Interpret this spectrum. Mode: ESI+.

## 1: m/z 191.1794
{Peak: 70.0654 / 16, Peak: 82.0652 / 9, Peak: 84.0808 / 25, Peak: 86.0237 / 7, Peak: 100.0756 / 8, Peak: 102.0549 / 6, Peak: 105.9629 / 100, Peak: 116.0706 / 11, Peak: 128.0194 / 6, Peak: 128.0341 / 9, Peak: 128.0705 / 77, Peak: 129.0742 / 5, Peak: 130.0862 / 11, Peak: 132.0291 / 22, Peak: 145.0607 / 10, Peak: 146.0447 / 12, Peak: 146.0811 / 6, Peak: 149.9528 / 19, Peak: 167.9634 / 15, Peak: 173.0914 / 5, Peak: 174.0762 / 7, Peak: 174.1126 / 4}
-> Unknown. Observed at 0.2 min.

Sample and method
Source: Homo sapiens
Mass spectrometer: Q Exactive
Study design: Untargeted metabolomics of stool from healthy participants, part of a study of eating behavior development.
Clinical group: healthy
Material: stool
Method: C18 RP-UHPLC, Q Exactive, positive mode
Extract: ethanol-water (9:1)
Data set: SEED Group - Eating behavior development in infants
Tags: Metabolomics
MassIVE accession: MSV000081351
